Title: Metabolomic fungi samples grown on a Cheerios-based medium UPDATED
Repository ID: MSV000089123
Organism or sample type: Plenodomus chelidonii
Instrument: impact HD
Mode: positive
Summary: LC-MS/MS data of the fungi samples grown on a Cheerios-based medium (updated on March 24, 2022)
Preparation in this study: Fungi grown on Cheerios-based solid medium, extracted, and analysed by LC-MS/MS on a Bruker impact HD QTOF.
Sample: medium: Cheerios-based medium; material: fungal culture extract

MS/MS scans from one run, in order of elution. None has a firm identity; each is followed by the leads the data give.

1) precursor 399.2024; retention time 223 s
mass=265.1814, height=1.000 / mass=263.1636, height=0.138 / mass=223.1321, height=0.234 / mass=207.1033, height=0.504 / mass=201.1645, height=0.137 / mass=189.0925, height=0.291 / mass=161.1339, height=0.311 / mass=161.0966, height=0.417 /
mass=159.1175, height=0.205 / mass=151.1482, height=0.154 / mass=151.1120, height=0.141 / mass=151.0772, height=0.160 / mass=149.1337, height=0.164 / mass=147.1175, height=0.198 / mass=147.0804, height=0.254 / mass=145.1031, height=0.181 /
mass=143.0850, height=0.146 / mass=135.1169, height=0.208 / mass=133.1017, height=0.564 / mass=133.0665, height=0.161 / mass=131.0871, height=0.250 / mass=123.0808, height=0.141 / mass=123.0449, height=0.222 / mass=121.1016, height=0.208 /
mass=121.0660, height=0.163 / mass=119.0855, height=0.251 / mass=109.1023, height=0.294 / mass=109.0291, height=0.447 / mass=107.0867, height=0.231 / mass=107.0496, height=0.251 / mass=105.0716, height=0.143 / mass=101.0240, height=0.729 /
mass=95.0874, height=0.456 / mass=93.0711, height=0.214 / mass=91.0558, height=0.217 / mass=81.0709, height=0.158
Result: Best ion formula, uncertain: C20H31O8+. (p = 0.55).
Peak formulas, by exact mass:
81.0709 = C6H9+
93.0711 = C7H9+
101.0240 = C4H5O3+
107.0496 = C7H7O+
107.0867 = C8H11+
109.0291 = C6H5O2+
109.1023 = C8H13+
119.0855 = C9H11+
121.0660 = C8H9O+
121.1016 = C9H13+
123.0808 = C8H11O+
131.0871 = C10H11+
133.1017 = C10H13+
135.1169 = C10H15+
147.0804 = C10H11O+
147.1175 = C11H15+
149.1337 = C11H17+
151.1120 = C10H15O+
151.1482 = C11H19+
159.1175 = C12H15+
161.0966 = C11H13O+
161.1339 = C12H17+
189.0925 = C12H13O2+
201.1645 = C15H21+
207.1033 = C12H15O3+
265.1814 = C16H25O3+

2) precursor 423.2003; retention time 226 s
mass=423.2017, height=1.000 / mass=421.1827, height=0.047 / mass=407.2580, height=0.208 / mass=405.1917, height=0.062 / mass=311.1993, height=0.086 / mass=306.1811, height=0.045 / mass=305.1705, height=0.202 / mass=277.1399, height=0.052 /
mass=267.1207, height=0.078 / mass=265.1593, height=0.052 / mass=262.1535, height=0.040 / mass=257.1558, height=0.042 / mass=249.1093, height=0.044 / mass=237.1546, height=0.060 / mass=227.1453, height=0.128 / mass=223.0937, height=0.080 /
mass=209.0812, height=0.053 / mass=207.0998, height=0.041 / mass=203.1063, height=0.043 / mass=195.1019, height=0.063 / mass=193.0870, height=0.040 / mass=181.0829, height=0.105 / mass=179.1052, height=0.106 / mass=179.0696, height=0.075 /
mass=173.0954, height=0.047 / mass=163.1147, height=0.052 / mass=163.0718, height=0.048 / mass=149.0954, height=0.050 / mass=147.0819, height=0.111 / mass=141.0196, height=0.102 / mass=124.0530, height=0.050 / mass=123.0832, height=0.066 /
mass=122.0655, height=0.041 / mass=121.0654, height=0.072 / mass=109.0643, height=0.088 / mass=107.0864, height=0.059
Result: Best ion formula, uncertain: C20H32NaO8+. (p = 0.68).
Peak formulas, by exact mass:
107.0864 = C8H11+
121.0654 = C8H9O+
124.0530 = C7H8O2+•
141.0196 = C6H5O4+
147.0819 = C10H11O+
149.0954 = C8H14NaO+
173.0954 = C10H14NaO+
179.0696 = C8H12NaO3+
179.1052 = C9H16NaO2+
193.0870 = C11H13O3+
195.1019 = C11H15O3+
203.1063 = C11H16NaO2+
207.0998 = C10H16NaO3+
227.1453 = C16H19O+
257.1558 = C17H21O2+
265.1593 = C19H21O+
267.1207 = C12H20NaO5+
311.1993 = C19H28NaO2+
405.1917 = C20H30NaO7+ (loss of H2O)
423.2017 = C20H32NaO8+ precursor

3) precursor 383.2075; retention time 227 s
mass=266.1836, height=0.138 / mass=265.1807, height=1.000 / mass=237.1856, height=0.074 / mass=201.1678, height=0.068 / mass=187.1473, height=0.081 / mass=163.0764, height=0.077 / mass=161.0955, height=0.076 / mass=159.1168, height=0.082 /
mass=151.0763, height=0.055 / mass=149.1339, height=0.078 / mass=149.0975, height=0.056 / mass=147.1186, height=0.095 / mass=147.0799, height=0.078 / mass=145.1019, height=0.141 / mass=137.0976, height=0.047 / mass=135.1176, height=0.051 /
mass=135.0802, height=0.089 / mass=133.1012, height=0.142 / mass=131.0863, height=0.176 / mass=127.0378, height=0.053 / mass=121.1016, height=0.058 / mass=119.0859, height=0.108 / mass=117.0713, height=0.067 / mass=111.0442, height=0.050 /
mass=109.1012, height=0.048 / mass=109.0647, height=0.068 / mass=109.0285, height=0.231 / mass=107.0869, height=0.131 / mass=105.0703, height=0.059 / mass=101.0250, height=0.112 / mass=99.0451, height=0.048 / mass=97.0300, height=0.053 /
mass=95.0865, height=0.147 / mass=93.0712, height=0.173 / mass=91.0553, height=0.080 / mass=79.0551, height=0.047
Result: Best ion formula, uncertain: C20H31O7+. (p = 0.55).
Peak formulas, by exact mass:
79.0551 = C6H7+
91.0553 = C7H7+
93.0712 = C7H9+
95.0865 = C7H11+
99.0451 = C5H7O2+
105.0703 = C8H9+
107.0869 = C8H11+
109.0285 = C6H5O2+
109.0647 = C7H9O+
109.1012 = C8H13+
111.0442 = C6H7O2+
117.0713 = C9H9+
119.0859 = C9H11+
121.1016 = C9H13+
131.0863 = C10H11+
133.1012 = C10H13+
135.0802 = C9H11O+
135.1176 = C10H15+
137.0976 = C9H13O+
145.1019 = C11H13+
147.1186 = C11H15+
149.0975 = C10H13O+
149.1339 = C11H17+
151.0763 = C9H11O2+
159.1168 = C12H15+
163.0764 = C10H11O2+
237.1856 = C15H25O2+
265.1807 = C16H25O3+

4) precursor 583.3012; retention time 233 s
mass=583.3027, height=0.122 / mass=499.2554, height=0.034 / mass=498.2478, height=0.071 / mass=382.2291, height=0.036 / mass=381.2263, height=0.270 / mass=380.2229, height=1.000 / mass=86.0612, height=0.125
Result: Best ion formula, uncertain: C30H44N2NaO8+. Another ion of the same compound would help confirm this. (p = 0.76).
Peak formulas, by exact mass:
86.0612 = C4H8NO+
380.2229 = C22H31NNaO3+
498.2478 = C26H37NNaO7+ (loss of C4H7NO)
583.3027 = C30H44N2NaO8+ precursor

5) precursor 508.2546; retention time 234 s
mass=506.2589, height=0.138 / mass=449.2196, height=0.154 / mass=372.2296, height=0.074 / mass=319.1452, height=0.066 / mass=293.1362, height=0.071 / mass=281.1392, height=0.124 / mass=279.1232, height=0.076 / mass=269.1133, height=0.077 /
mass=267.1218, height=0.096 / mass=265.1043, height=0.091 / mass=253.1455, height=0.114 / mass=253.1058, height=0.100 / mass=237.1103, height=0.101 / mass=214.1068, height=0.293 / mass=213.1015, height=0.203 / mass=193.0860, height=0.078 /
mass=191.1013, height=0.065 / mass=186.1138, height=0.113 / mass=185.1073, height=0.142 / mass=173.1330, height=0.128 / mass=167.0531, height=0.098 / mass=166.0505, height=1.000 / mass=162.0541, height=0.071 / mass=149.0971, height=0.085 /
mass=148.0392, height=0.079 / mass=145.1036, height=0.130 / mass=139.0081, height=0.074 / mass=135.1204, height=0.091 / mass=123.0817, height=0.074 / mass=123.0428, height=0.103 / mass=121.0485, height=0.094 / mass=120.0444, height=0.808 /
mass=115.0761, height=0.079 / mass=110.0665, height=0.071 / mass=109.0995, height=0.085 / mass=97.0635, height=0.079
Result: Small ions: 173.1330 C13H17+, 149.0971 C10H13O+, 123.0817 C8H11O+, 115.0761 C6H11O2+.

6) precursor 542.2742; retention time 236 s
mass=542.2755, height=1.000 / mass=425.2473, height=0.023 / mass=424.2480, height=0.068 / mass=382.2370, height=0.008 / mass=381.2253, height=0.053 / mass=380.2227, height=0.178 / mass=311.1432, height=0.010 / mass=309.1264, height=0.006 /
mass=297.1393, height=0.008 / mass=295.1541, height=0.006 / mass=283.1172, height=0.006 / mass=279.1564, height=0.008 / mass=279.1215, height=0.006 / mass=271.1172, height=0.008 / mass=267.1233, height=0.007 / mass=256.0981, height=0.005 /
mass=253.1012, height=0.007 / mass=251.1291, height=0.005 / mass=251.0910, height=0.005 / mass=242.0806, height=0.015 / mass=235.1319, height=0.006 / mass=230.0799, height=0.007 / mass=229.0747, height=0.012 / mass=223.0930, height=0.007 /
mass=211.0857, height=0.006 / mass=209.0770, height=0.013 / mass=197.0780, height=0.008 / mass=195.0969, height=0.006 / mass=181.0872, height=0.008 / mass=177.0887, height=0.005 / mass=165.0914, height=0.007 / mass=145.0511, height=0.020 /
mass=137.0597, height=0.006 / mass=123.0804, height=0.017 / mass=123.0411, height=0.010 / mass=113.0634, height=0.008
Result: Best ion formula, uncertain: C28H41NNaO8+. (p = 0.79).
Peak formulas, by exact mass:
123.0804 = C8H11O+
145.0511 = C6H9O4+
181.0872 = C10H13O3+
242.0806 = C12H13NNaO3+
267.1233 = C14H19O5+
271.1172 = C11H20NaO6+
380.2227 = C22H31NNaO3+
382.2370 = C22H33NNaO3+
424.2480 = C24H35NNaO4+
542.2755 = C28H41NNaO8+ precursor

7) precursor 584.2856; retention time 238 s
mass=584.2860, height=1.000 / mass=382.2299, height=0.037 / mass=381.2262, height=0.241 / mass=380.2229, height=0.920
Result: Formula candidates: C30H43NNaO9+, score 0.43.

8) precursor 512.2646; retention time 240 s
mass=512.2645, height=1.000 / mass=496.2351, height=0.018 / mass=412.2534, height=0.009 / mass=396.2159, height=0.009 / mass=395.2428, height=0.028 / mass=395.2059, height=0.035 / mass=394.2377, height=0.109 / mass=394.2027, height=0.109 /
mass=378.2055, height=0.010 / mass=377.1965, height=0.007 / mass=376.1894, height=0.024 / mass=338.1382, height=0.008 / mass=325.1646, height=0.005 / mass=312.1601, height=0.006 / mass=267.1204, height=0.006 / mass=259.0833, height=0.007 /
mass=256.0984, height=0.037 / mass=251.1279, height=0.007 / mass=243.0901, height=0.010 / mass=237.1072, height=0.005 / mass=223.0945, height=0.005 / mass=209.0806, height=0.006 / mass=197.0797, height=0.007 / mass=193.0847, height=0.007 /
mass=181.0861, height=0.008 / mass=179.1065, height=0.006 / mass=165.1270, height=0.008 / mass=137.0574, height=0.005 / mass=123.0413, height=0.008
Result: Best ion formula, uncertain: C27H39NNaO7+. (p = 0.53).
Peak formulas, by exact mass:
181.0861 = C10H13O3+
193.0847 = C9H14NaO3+
197.0797 = C8H14NaO4+
223.0945 = C10H16NaO4+
251.1279 = C12H20NaO4+
256.0984 = C15H14NO3+
259.0833 = C11H15O7+
325.1646 = C15H26NaO6+
338.1382 = C18H21NNaO4+
376.1894 = C22H27NNaO3+
378.2055 = C22H29NNaO3+
394.2377 = C23H33NNaO3+
396.2159 = C22H31NNaO4+
496.2351 = C26H35NNaO7+ (loss of CH4)
512.2645 = C27H39NNaO7+ precursor

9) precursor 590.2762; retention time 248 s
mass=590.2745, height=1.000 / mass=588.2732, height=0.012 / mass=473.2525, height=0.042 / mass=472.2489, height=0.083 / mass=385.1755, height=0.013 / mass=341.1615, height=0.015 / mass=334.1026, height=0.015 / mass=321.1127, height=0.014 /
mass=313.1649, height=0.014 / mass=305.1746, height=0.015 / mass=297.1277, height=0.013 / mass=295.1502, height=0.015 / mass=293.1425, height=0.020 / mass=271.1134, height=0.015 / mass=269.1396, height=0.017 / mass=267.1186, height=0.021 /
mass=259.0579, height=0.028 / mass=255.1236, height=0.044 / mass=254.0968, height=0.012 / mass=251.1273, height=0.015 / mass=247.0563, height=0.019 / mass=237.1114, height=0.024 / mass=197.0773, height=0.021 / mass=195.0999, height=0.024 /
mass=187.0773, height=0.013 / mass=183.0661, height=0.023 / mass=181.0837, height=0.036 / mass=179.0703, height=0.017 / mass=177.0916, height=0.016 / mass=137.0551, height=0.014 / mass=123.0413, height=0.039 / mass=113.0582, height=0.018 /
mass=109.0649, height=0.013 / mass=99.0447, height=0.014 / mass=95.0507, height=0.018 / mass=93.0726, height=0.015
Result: Small ions: 99.0447 C5H7O2+.

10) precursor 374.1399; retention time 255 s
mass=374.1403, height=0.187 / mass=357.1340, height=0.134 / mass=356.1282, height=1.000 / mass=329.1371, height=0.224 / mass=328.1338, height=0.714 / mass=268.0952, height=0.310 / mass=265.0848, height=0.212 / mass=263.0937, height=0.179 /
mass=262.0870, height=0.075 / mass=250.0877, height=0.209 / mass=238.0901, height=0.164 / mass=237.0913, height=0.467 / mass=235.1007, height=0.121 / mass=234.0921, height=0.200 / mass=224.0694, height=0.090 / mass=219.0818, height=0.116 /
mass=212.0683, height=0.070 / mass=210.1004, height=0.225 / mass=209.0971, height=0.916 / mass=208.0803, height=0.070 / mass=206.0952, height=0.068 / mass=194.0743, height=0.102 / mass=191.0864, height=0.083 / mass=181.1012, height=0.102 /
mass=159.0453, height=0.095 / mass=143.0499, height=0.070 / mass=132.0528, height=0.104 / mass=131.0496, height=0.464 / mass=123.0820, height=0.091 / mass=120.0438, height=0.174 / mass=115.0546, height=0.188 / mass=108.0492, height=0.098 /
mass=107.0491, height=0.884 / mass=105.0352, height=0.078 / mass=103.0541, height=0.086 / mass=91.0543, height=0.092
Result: Best ion formula, uncertain: C23H20NO4+. (p = 0.80).
Peak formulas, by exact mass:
91.0543 = C7H7+
103.0541 = C8H7+
107.0491 = C7H7O+
115.0546 = C9H7+
123.0820 = C8H11O+
131.0496 = C9H7O+
143.0499 = C10H7O+
159.0453 = C10H7O2+
181.1012 = C14H13+
191.0864 = C15H11+
194.0743 = C14H10O+•
209.0971 = C15H13O+
219.0818 = C16H11O+
234.0921 = C16H12NO+
235.1007 = C16H13NO+•
237.0913 = C16H13O2+
250.0877 = C16H12NO2+
262.0870 = C17H12NO2+
328.1338 = C22H18NO2+ (loss of CH2O2)
374.1403 = C23H20NO4+ precursor

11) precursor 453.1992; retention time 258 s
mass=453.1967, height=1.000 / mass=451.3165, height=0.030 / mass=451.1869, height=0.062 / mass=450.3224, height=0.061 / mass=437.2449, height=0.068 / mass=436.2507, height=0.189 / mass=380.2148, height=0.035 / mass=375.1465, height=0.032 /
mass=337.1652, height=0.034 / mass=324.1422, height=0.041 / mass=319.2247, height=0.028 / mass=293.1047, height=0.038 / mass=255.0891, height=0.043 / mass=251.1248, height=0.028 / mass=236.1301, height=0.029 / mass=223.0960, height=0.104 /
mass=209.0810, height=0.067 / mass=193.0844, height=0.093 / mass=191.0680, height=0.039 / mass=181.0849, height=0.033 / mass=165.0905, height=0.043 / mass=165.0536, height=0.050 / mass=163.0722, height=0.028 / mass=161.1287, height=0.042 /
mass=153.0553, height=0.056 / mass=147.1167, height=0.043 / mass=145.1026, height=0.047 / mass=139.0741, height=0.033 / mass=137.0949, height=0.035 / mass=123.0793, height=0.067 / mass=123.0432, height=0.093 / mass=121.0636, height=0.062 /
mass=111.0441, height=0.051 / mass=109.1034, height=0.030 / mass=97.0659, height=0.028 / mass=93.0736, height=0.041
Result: Small ions: 153.0553 C8H9O3+, 145.1026 C11H13+, 97.0659 C6H9O+.

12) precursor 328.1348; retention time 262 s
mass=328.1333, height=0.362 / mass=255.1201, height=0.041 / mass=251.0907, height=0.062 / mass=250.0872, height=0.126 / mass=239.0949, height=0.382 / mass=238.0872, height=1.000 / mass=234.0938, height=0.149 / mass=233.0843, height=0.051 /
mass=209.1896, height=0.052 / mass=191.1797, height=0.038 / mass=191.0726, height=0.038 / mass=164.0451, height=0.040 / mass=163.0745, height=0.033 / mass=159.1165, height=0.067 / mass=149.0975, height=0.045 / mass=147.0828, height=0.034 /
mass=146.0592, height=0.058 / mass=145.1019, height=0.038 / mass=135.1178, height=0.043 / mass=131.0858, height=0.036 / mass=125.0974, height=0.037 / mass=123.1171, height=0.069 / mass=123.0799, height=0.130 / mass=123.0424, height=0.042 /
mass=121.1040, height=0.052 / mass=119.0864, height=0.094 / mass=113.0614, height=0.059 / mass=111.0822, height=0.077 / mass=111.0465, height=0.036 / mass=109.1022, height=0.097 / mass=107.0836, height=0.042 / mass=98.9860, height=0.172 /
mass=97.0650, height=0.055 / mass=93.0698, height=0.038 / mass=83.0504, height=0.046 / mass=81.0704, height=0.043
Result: Precursor loses C6H6 to 250.0872. Small ions: 123.1171 C9H15+, 119.0864 C9H11+, 109.1022 C8H13+.

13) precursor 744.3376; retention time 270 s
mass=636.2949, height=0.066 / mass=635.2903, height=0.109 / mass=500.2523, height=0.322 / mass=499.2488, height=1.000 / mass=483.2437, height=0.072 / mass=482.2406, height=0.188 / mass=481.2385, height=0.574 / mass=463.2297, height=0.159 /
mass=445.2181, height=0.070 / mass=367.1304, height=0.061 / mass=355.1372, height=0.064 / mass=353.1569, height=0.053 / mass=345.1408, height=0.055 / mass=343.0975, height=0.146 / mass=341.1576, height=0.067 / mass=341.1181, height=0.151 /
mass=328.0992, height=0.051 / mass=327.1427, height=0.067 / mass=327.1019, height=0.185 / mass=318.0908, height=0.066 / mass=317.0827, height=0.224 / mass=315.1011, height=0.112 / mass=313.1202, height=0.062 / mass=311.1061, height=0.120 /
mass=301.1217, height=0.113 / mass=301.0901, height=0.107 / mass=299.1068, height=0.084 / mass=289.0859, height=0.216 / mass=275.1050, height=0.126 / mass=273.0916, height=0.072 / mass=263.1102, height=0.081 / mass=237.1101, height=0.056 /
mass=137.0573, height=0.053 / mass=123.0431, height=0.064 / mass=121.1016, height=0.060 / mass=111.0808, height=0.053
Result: Small ions: 121.1016 C9H13+. Formula candidates: C40H51NNaO11+, score 0.16.

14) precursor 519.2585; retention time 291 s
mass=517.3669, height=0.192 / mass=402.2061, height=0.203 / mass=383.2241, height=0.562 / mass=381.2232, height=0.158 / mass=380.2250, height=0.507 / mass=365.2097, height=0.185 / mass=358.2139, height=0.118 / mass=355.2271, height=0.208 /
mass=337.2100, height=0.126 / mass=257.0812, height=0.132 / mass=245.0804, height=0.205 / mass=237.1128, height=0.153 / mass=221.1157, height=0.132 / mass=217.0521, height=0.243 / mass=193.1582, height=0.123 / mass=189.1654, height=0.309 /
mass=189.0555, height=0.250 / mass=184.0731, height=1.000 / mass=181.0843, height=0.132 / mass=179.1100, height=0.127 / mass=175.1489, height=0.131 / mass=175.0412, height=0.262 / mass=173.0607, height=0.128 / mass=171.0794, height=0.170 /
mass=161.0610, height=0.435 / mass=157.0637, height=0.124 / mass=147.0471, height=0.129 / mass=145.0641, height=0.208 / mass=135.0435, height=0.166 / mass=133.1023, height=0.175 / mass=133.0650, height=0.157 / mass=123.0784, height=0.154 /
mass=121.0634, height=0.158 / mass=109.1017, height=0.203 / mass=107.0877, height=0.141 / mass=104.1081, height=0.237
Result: Small ions: 133.1023 C10H13+, 109.1017 C8H13+, 104.1081 C5H14NO+. Commonly read as 104.1081 (choline), though other structures fit.

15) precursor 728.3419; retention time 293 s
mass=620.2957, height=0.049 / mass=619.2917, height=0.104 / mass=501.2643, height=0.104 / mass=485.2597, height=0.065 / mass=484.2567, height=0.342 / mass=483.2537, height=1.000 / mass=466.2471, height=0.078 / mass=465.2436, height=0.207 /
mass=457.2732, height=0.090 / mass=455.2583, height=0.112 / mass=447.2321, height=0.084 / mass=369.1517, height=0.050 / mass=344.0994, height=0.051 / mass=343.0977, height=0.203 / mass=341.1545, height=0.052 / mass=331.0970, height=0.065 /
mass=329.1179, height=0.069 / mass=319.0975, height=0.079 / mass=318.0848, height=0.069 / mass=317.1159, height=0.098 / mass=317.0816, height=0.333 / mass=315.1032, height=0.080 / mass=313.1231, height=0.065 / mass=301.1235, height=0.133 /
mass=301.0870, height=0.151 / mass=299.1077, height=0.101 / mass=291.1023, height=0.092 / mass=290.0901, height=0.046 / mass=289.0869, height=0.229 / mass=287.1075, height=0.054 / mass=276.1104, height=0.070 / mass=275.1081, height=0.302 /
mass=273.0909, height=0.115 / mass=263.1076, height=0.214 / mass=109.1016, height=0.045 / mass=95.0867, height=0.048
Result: Formula candidates: C35H55NO13P+, score 0.09.

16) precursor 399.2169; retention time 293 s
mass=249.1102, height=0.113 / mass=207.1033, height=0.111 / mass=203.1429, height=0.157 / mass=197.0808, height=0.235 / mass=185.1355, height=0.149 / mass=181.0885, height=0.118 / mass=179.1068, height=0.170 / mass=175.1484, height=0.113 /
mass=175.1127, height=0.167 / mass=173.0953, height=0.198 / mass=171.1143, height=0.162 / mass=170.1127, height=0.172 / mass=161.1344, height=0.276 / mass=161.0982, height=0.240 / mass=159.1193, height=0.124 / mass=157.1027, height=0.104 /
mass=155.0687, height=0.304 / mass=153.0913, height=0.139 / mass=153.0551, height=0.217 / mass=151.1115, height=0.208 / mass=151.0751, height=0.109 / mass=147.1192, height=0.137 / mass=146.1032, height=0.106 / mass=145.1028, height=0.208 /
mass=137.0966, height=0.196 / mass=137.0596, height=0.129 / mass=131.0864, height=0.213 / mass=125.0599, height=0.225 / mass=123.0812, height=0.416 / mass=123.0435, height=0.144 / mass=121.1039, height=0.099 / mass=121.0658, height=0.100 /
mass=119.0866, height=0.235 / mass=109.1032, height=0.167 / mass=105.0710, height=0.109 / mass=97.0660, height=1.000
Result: Best ion formula, uncertain: C24H31O5+. Another ion of the same compound would help confirm this. (p = 0.78).
Peak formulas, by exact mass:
97.0660 = C6H9O+
105.0710 = C8H9+
119.0866 = C9H11+
121.0658 = C8H9O+
123.0812 = C8H11O+
125.0599 = C7H9O2+
131.0864 = C10H11+
137.0966 = C9H13O+
145.1028 = C11H13+
153.0551 = C8H9O3+
153.0913 = C9H13O2+
157.1027 = C12H13+
161.1344 = C12H17+
175.1127 = C12H15O+
175.1484 = C13H19+
179.1068 = C11H15O2+
207.1033 = C12H15O3+
